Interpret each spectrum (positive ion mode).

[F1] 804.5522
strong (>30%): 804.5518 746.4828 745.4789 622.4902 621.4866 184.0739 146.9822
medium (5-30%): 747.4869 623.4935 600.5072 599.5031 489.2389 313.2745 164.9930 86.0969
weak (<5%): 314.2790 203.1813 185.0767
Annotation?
Tentatively the lipid PC 36:4 (C44H80NO8P, [M+Na]+). Observed at 9.1 min.
Annotated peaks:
  86.0969 = C5H12N+
  146.9822 = C2H5NaO4P+
  164.9930 = C2H7NaO5P+
  313.2745 = C19H37O3+
  489.2389 = C25H39NaO6P+
  599.5031 = C37H68NaO4+
  745.4789 = C41H71NaO8P+ (loss of C3H9N)
  804.5518 = precursor

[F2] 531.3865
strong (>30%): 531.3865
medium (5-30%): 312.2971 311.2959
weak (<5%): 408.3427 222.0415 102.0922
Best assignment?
Ion formula probably C27H56NaO8+. Class: Organooxygen compounds. Another ion of the same compound would help confirm this. Observed at 7.6 min.
Annotated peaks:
  311.2959 = C20H39O2+
  531.3865 = precursor

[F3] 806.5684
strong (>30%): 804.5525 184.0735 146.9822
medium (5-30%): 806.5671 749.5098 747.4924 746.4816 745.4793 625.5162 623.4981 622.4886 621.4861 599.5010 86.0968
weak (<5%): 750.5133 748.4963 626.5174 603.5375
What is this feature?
Likely formula C46H80NO8P ([M+H]+, ion C46H81NO8P+). Observed at 8.3 min.

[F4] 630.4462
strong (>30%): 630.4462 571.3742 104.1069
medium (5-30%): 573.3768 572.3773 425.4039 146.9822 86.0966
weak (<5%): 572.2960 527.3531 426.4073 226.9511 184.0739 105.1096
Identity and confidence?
Likely the lipid LPC 24:0 (C32H66NO7P, [M+Na]+). Observed at 9.3 min.
Annotated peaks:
  86.0966 = C5H12N+
  104.1069 = C5H14NO+
  146.9822 = C2H5NaO4P+
  571.3742 = C29H57NaO7P+ (loss of C3H9N)
  630.4462 = precursor

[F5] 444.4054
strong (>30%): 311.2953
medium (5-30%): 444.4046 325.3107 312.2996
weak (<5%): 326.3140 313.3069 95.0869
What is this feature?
Ion formula probably C26H54NO4+. Observed at 7.8 min.
Ranked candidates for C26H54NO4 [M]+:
  CCCCCCCCCCCCCCCCCC(=O)OCC[N+](C)(C)CCOCCO (in silico) (11%)
  not listed (89%)
Annotated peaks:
  311.2953 = C20H39O2+ (loss of C6H15NO2)
  325.3107 = C21H41O2+ (loss of C5H13NO2)
  444.4046 = precursor

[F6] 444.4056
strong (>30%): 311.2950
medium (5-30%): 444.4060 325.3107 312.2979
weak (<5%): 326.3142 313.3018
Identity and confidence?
Ion formula probably C26H54NO4+. Observed at 7.8 min.
Ranked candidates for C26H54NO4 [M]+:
  CCCCCCCCCCCCCCCCCC(=O)OCC[N+](C)(C)CCOCCO (in silico) (11%)
  not listed (89%)
Annotated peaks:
  311.2950 = C20H39O2+ (loss of C6H15NO2)
  325.3107 = C21H41O2+ (loss of C5H13NO2)
  444.4060 = precursor

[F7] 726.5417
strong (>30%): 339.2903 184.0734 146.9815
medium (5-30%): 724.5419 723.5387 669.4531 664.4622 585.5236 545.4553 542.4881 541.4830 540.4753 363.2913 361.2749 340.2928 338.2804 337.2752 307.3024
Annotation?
Ion formula probably C41H77NO7P+. Class: Glycerophospholipids. This scan alone may not settle the call. Observed at 9.5 min.
Annotated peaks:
  337.2752 = C21H37O3+
  339.2903 = C21H39O3+
  361.2749 = C23H37O3+
  363.2913 = C23H39O3+

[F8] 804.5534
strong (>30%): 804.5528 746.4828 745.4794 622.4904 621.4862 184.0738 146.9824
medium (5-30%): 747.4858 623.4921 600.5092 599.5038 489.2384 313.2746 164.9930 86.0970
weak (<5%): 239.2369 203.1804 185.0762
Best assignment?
Tentatively the lipid PC 36:4 (C44H80NO8P, [M+Na]+). Observed at 9.0 min.
Annotated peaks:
  86.0970 = C5H12N+
  146.9824 = C2H5NaO4P+
  164.9930 = C2H7NaO5P+
  313.2746 = C19H37O3+
  489.2384 = C25H39NaO6P+
  745.4794 = C41H71NaO8P+ (loss of C3H9N)
  804.5528 = precursor

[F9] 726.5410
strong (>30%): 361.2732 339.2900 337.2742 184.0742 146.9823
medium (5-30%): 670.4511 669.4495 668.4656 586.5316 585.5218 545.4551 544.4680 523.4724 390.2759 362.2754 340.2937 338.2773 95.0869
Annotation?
Ion formula probably C41H77NO7P+. Observed at 9.2 min.
Annotated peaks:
  337.2742 = C21H37O3+
  339.2900 = C21H39O3+
  523.4724 = C33H63O4+
  668.4656 = C37H67NO7P+ (loss of C4H10)

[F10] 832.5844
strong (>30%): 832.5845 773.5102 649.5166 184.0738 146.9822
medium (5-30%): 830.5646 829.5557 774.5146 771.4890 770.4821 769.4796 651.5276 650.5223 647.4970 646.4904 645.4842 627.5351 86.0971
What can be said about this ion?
Ion formula probably C46H84NNaO8P+. Class: Glycerophospholipids. Observed at 8.9 min.
Annotated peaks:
  86.0971 = C5H12N+
  146.9822 = C2H5NaO4P+
  645.4842 = C34H71NaO7P+ (loss of C12H13NO)
  773.5102 = C43H75NaO8P+ (loss of C3H9N)
  832.5845 = precursor

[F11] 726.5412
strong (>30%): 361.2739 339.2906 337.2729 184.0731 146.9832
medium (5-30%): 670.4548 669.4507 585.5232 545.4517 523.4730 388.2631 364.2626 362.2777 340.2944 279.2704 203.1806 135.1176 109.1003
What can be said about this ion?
Ion formula probably C41H77NO7P+. Observed at 9.1 min.
Annotated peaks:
  135.1176 = C10H15+
  203.1806 = C15H23+
  339.2906 = C21H39O3+
  361.2739 = C23H37O3+
  364.2626 = C18H39NO4P+
  388.2631 = C20H39NO4P+
  523.4730 = C33H63O4+

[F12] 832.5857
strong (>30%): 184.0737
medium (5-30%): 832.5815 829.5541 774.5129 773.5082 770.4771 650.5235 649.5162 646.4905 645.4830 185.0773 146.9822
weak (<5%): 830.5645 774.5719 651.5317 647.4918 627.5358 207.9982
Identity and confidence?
Ion formula probably C46H84NNaO8P+. Class: Glycerophospholipids. Observed at 8.8 min.
Annotated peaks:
  146.9822 = C2H5NaO4P+
  207.9982 = C3H8NNaO6P+
  832.5815 = precursor

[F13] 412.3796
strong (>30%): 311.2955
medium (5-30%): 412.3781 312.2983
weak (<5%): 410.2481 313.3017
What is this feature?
Ion formula probably C25H50NO3+. Observed at 7.8 min.
Ranked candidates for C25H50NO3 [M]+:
  2-(4-methylmorpholin-4-ium-4-yl)ethyl octadecanoate, CCCCCCCCCCCCCCCCCC(=O)OCC[N+]1(C)CCOCC1 (24%)
  not listed (76%)
Annotated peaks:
  311.2955 = C20H39O2+ (loss of C5H11NO)
  412.3781 = precursor

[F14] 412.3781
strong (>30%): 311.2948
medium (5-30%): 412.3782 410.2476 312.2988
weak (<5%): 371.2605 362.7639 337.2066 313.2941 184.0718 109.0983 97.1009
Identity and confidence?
Ion formula probably C25H50NO3+. Observed at 7.8 min.
Ranked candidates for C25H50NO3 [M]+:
  2-(4-methylmorpholin-4-ium-4-yl)ethyl octadecanoate, CCCCCCCCCCCCCCCCCC(=O)OCC[N+]1(C)CCOCC1 (24%)
  not listed (76%)
Annotated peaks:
  311.2948 = C20H39O2+ (loss of C5H11NO)
  412.3782 = precursor

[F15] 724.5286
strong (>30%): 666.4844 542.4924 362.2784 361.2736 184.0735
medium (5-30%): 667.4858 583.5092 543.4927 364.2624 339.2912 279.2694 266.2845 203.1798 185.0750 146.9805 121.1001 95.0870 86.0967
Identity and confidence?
Composition C41H75NO7P+; not identified further. Observed at 7.6 min.

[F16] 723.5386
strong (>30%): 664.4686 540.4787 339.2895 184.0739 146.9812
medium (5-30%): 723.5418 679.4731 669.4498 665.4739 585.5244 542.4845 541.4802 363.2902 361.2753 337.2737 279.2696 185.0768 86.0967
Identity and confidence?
By mass alone: 86.0967 C5H12N+. Observed at 9.4 min.

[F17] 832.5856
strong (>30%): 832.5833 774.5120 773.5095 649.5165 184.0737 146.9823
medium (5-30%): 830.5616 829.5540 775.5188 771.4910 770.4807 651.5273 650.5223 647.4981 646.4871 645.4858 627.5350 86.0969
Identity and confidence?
Ion formula probably C46H84NNaO8P+. Class: Glycerophospholipids. Observed at 8.9 min.
Annotated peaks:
  86.0969 = C5H12N+
  146.9823 = C2H5NaO4P+
  773.5095 = C43H75NaO8P+ (loss of C3H9N)
  832.5833 = precursor

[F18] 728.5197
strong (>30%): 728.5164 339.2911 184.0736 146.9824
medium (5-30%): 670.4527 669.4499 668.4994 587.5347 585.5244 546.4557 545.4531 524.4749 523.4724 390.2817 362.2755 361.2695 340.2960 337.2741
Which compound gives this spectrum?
Precursor loses C2H4O2 to 668.4994. Observed at 9.1 min.

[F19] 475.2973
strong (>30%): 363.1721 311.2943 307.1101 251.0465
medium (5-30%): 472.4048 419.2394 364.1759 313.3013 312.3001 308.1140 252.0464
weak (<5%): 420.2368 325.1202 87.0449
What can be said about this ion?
Likely formula C28H43O4P ([M+H]+, ion C28H44O4P+). Observed at 7.7 min.

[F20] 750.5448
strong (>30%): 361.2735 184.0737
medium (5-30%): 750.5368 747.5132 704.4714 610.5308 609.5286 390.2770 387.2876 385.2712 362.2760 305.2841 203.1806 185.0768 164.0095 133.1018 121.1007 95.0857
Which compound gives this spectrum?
Composition C43H77NO7P+; not identified further. Observed at 8.6 min.

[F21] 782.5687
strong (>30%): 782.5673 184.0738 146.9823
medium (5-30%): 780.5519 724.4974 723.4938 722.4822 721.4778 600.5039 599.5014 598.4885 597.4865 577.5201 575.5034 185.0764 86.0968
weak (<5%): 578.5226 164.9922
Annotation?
Ion formula probably C44H81NO8P+. Class: Glycerophospholipids. Observed at 9.5 min.
Annotated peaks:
  86.0968 = C5H12N+
  577.5201 = C37H69O4+
  597.4865 = C32H70O7P+ (loss of C12H11NO)
  782.5673 = precursor

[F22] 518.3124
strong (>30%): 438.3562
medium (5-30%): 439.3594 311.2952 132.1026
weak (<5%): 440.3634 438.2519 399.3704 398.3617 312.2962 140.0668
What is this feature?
Likely formula C24H49NO7S ([M+Na]+, ion C24H49NNaO7S+). Observed at 7.5 min.
Ranked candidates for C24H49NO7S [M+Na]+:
  CCCCCCCCCCCCCCCCCC(=O)OCCN(CCO)CCOS(=O)(=O)O (in silico) (21%)
  not listed (79%)
Annotated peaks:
  132.1026 = C6H14NO2+
  311.2952 = C20H39O2+
  438.3562 = C24H49NNaO4+ (loss of SO3)

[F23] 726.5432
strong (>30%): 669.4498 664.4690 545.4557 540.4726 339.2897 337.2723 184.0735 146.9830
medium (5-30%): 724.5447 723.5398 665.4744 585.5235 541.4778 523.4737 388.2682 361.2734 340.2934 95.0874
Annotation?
Ion formula probably C41H77NO7P+. Observed at 9.3 min.

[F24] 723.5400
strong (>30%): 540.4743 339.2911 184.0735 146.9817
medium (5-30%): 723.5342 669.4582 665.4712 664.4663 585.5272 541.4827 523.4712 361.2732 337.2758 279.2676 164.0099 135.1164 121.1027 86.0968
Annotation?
Ion formula probably C39H77N2NaO6P+. Class: Sphingolipids. Observed at 9.3 min.
Annotated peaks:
  86.0968 = C5H12N+
  135.1164 = C10H15+
  146.9817 = C2H5NaO4P+
  279.2676 = C17H36NaO+
  361.2732 = C21H38NaO3+

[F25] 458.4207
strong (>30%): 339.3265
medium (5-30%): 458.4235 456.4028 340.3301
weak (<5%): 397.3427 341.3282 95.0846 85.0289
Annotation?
Candidate ion formulas, none certain: C27H56NO4+ 0.80. Observed at 8.1 min.

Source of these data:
Sample origin: Mus musculus
MS platform: impact
Preparation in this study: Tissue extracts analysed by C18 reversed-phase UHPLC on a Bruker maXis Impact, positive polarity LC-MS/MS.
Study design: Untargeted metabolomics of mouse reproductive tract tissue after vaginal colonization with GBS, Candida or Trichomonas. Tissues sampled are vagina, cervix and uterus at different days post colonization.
Material: vagina
Method: C18 RP-UHPLC positive maXis Impact
Keywords: SEED Grants, Mouse, Metabolomics, Vaginal Microbiome
Accession: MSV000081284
